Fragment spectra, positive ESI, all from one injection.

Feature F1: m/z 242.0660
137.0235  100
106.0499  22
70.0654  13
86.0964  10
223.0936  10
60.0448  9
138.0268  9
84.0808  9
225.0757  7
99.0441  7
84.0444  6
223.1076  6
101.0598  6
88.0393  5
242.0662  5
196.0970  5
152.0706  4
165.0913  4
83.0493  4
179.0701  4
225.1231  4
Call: Ion C10H12NO6+, likely [M+H]+ of C10H11NO6; structure open. Class: Benzene and substituted derivatives. tR 1.0 min.
Assigned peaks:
  60.0448: C2H6NO+
  70.0654: C4H8N+
  83.0493: C5H7O+
  84.0444: C4H6NO+
  88.0393: C3H6NO2+
  99.0441: C5H7O2+
  101.0598: C5H9O2+
  106.0499: C3H8NO3+
  137.0235: C7H5O3+
  152.0706: C8H10NO2+ (C2H2O4 lost)
  242.0662: C10H12NO6+ precursor
Ranked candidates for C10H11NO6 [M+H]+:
  N-(2,3-Dihydroxybenzoyl)-serine, O=C(NC(CO)C(=O)O)c1cccc(O)c1O: 0.47
  2-[(2,4-dihydroxybenzoyl)amino]-3-hydroxypropanoic acid, O=C(NC(CO)C(=O)O)c1ccc(O)cc1O: 0.10
  2-[(2,6-dihydroxybenzoyl)amino]-3-hydroxypropanoic acid, O=C(NC(CO)C(=O)O)c1c(O)cccc1O: 0.03
  other: 0.40

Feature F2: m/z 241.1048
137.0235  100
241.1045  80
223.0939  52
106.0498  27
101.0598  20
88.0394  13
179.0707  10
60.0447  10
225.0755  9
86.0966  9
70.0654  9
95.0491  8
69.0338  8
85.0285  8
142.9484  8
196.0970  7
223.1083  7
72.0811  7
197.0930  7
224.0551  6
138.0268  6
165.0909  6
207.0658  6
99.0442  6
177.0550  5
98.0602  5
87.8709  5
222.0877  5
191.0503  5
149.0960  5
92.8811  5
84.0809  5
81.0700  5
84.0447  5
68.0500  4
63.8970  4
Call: Precursor loses H2O to 223.0939. Fragments with one fitting formula: 106.0498 C3H8NO3+, 101.0598 C5H9O2+, 99.0442 C5H7O2+, 98.0602 C5H8NO+, 88.0394 C3H6NO2+, 86.0966 C5H12N+, 85.0285 C4H5O2+, 72.0811 C4H10N+, 70.0654 C4H8N+, 69.0338 C4H5O+, 60.0447 C2H6NO+. tR 1.1 min.

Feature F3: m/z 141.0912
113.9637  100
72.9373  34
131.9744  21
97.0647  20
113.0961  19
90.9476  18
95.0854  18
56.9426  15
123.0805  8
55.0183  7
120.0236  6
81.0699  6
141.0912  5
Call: Ion C8H13O2+, likely [M+H]+ of C8H12O2; structure open. Much of the strong signal is not assigned to this ion. tR 1.2 min.

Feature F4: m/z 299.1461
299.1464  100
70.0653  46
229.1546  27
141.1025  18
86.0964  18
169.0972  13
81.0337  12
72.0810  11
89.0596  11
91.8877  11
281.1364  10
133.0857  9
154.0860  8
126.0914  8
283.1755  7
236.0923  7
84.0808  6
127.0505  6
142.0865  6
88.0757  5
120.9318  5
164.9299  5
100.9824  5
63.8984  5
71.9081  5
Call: Precursor loses H2O to 281.1364. Fragments with one fitting formula: 169.0972 C8H13N2O2+, 154.0860 C8H12NO2+, 141.1025 C7H13N2O+, 133.0857 C6H13O3+, 126.0914 C7H12NO+, 89.0596 C4H9O2+, 88.0757 C4H10NO+, 86.0964 C5H12N+, 84.0808 C5H10N+, 81.0337 C5H5O+, 72.0810 C4H10N+, 70.0653 C4H8N+. Commonly read as 133.0857 (polyethylene glycol unit), 89.0596 (polyethylene glycol unit), 86.0964 (leucine or isoleucine immonium), though other structures fit. tR 1.2 min.

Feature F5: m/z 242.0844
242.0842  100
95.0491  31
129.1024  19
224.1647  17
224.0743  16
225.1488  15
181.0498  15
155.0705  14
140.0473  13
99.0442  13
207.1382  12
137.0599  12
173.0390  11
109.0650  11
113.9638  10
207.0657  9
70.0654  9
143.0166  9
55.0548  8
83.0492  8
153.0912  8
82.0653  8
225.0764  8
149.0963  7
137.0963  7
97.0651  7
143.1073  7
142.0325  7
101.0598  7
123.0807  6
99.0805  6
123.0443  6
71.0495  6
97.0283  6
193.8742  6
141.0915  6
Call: Precursor loses H2O to 224.0743. Fragments with one fitting formula: 155.0705 C8H11O3+, 153.0912 C9H13O2+, 149.0963 C10H13O+, 141.0915 C8H13O2+, 137.0963 C9H13O+, 137.0599 C8H9O2+, 123.0807 C8H11O+, 123.0443 C7H7O2+, 109.0650 C7H9O+, 101.0598 C5H9O2+, 99.0805 C6H11O+, 99.0442 C5H7O2+, 97.0651 C6H9O+, 97.0283 C5H5O2+, 95.0491 C6H7O+, 83.0492 C5H7O+, 82.0653 C5H8N+, 71.0495 C4H7O+, 70.0654 C4H8N+. Commonly read as 70.0654 (proline immonium), though other structures fit. tR 1.4 min.

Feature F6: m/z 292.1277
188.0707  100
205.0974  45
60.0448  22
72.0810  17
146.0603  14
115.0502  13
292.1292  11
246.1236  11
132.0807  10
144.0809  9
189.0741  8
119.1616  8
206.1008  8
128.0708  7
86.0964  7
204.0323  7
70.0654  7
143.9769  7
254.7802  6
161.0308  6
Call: Likely NC(CO)C(=O)NC(Cc1c[nH]c2ccccc12)C(=O)O or a close isomer (C14H17N3O4, [M+H]+). Class: Carboxylic acids and derivatives. tR 1.6 min.
Assigned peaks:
  60.0448: C2H6NO+
  70.0654: C4H8N+
  72.0810: C4H10N+
  86.0964: C5H12N+
  115.0502: C4H7N2O2+
  128.0708: C6H10NO2+
  132.0807: C9H10N+
  144.0809: C10H10N+
  146.0603: C9H8NO+
  188.0707: C11H10NO2+
  205.0974: C11H13N2O2+ (C3H5NO2 lost)
  246.1236: C13H16N3O2+ (CH2O2 lost)
  292.1292: C14H18N3O4+ precursor
Ranked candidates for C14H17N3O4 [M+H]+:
  NC(CO)C(=O)NC(Cc1c[nH]c2ccccc12)C(=O)O: 0.71
  other: 0.29

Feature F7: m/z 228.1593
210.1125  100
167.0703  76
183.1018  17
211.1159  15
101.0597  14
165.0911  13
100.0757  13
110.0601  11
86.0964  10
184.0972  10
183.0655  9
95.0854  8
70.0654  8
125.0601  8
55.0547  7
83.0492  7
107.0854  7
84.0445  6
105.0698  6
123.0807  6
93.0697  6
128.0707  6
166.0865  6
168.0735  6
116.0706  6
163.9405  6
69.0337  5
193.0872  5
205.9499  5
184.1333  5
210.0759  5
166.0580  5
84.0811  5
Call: The ion is C12H22NO3+. A better scan would help confirm this. Much of the strong signal is not assigned to this ion. tR 1.7 min.

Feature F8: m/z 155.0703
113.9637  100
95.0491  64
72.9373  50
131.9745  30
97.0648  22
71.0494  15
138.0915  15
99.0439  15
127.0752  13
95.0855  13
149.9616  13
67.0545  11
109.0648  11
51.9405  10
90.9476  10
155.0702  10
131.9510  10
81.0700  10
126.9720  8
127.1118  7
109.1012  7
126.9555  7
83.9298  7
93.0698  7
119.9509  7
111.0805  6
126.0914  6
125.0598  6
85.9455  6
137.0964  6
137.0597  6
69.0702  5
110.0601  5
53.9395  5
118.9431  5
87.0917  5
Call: Ion C8H11O3+, likely [M+H]+ of C8H10O3; structure open. Much of the strong signal is not assigned to this ion. tR 1.9 min.

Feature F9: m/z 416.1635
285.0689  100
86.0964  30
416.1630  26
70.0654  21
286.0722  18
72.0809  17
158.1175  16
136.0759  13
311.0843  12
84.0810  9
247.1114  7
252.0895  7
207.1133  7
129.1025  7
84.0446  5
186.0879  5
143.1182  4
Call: Tentative composition C21H26N3O4S+. tR 2.1 min.
Assigned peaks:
  70.0654: C4H8N+
  72.0809: C4H10N+
  84.0446: C4H6NO+
  84.0810: C5H10N+
  86.0964: C5H12N+
  129.1025: C6H13N2O+
  136.0759: C8H10NO+
  143.1182: C7H15N2O+
  158.1175: C8H16NO2+
  186.0879: C7H12N3O3+
  207.1133: C11H15N2O2+
  285.0689: C15H13N2O2S+
  311.0843: C17H15N2O2S+
  416.1630: C21H26N3O4S+ precursor
Ranked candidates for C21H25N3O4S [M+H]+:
  O=S1(=O)c2ccccc2N=C(N2CCN(CCOCCO)CC2)c2ccccc21: 0.21
  O=S1c2cc(O)ccc2N=C(N2CCN(CCOCCO)CC2)c2ccccc21: 0.04
  OCCOCCN1CCN(C2=Nc3ccc(O)c(O)c3Sc3ccccc32)CC1 (in silico): 0.03
  other: 0.72

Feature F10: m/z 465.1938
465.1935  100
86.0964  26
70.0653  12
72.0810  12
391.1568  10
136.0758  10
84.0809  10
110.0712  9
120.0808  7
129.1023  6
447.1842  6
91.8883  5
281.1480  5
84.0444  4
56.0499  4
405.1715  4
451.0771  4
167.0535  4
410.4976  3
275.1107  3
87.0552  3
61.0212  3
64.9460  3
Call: Tentative formulas, best first: C16H29N6O10+ 0.24. Precursor loses H2O to 447.1842. Fragments with one fitting formula: 136.0758 C8H10NO+, 129.1023 C6H13N2O+, 120.0808 C8H10N+, 110.0712 C5H8N3+, 87.0552 C3H7N2O+, 86.0964 C5H12N+, 84.0809 C5H10N+, 84.0444 C4H6NO+, 72.0810 C4H10N+, 70.0653 C4H8N+, 56.0499 C3H6N+. Commonly read as 136.0758 (tyrosine immonium), 120.0808 (phenylalanine immonium), 110.0712 (histidine immonium), though other structures fit. tR 2.1 min.

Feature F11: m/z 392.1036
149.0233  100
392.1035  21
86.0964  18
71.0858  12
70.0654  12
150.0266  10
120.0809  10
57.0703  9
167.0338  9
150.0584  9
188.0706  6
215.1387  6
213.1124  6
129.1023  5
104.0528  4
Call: Ion C19H19N3NaO3S+, likely [M+Na]+ of C19H19N3O3S; structure open. Class: Benzothiazepines. Another ion of the same compound would help confirm this. tR 2.2 min.
Assigned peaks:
  57.0703: C4H9+
  70.0654: C4H8N+
  71.0858: C5H11+
  86.0964: C5H12N+
  104.0528: C4H10NS+
  120.0809: C8H10N+
  129.1023: C6H13N2O+
  149.0233: C8H5O3+
  150.0584: C5H12NO2S+
  188.0706: C11H10NO2+
  392.1035: C19H19N3NaO3S+ precursor

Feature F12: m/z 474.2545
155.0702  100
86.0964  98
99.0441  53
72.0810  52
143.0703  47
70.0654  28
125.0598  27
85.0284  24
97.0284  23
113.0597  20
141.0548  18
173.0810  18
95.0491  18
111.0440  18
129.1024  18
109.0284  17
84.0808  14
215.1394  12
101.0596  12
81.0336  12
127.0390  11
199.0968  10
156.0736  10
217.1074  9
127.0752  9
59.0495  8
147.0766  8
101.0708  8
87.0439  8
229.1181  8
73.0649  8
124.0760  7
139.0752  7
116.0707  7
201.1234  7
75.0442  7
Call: Tentative formulas, best first: C19H40NO12+ 0.69. If C19H40NO12+: peaks explained: 217.1074 C10H17O5+, 199.0968 C10H15O4+, 173.0810 C8H13O4+, 155.0702 C8H11O3+, 143.0703 C7H11O3+, 141.0548 C7H9O3+, 139.0752 C8H11O2+, 127.0752 C7H11O2+, 127.0390 C6H7O3+, 125.0598 C7H9O2+, 113.0597 C6H9O2+, 111.0440 C6H7O2+, 109.0284 C6H5O2+, 101.0596 C5H9O2+, 99.0441 C5H7O2+, 97.0284 C5H5O2+, 95.0491 C6H7O+, 87.0439 C4H7O2+, 85.0284 C4H5O2+, 81.0336 C5H5O+, 75.0442 C3H7O2+, 73.0649 C4H9O+, 59.0495 C3H7O+. tR 2.3 min.

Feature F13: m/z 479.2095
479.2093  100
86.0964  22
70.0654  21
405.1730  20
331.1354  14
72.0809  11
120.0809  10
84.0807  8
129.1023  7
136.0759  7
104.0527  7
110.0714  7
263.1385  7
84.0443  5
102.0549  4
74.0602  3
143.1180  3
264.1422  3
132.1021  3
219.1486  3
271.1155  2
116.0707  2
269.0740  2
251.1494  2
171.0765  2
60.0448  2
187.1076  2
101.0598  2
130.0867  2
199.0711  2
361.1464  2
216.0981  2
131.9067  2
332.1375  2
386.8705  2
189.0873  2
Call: Tentative formulas, best first: C17H31N6O10+ 0.09. Fragments with one fitting formula: 171.0765 C7H11N2O3+, 143.1180 C7H15N2O+, 136.0759 C8H10NO+, 132.1021 C6H14NO2+, 130.0867 C6H12NO2+, 129.1023 C6H13N2O+, 120.0809 C8H10N+, 116.0707 C5H10NO2+, 110.0714 C5H8N3+, 102.0549 C4H8NO2+, 101.0598 C5H9O2+, 86.0964 C5H12N+, 84.0807 C5H10N+, 84.0443 C4H6NO+, 74.0602 C3H8NO+, 72.0809 C4H10N+, 70.0654 C4H8N+, 60.0448 C2H6NO+. Commonly read as 136.0759 (tyrosine immonium), 120.0809 (phenylalanine immonium), 110.0714 (histidine immonium), though other structures fit. tR 2.4 min.

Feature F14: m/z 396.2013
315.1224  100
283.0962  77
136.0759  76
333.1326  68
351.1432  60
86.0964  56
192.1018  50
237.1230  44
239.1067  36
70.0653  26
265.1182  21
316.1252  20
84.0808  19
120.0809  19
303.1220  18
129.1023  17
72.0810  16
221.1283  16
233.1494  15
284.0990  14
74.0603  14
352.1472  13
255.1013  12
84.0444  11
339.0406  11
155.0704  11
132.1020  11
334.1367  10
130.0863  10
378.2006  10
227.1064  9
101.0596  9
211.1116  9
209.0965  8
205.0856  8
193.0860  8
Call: Tentative composition C20H30NO7+. tR 2.5 min.
Assigned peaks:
  101.0596: C5H9O2+
  155.0704: C8H11O3+
  192.1018: C11H14NO2+
  193.0860: C11H13O3+
  205.0856: C12H13O3+
  209.0965: C15H13O+
  211.1116: C15H15O+
  283.0962: C17H15O4+
  303.1220: C17H19O5+ (C3H11NO2 lost)
  315.1224: C18H19O5+ (C2H11NO2 lost)
  333.1326: C18H21O6+ (C2H9NO lost)
  351.1432: C18H23O7+ (C2H7N lost)

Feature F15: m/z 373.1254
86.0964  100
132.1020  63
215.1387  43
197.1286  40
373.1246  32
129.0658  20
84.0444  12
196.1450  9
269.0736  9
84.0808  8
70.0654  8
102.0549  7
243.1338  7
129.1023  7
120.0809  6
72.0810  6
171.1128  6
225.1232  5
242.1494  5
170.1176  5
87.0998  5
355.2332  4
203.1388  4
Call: Fragments with one fitting formula: 171.1128 C8H15N2O2+, 132.1020 C6H14NO2+, 129.1023 C6H13N2O+, 129.0658 C5H9N2O2+, 120.0809 C8H10N+, 102.0549 C4H8NO2+, 86.0964 C5H12N+, 84.0808 C5H10N+, 84.0444 C4H6NO+, 72.0810 C4H10N+, 70.0654 C4H8N+. Commonly read as 86.0964 (leucine or isoleucine immonium), though other structures fit. tR 2.5 min.

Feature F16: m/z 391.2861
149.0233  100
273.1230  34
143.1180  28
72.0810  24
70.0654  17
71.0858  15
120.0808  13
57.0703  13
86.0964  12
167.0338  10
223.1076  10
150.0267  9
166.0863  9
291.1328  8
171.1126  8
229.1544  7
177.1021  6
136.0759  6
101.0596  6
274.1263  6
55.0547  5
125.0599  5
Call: Fragments with one fitting formula: 171.1126 C8H15N2O2+, 166.0863 C9H12NO2+, 143.1180 C7H15N2O+, 136.0759 C8H10NO+, 120.0808 C8H10N+, 101.0596 C5H9O2+, 86.0964 C5H12N+, 72.0810 C4H10N+, 71.0858 C5H11+, 70.0654 C4H8N+, 57.0703 C4H9+. Commonly read as 70.0654 (proline immonium), though other structures fit. tR 2.5 min.

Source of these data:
Species: Homo sapiens
Instrument: Q Exactive
Clinical group: schizophrenia
Material: stool
Method: positive mode, Q Exactive
Study: Schizophrenia and aging study
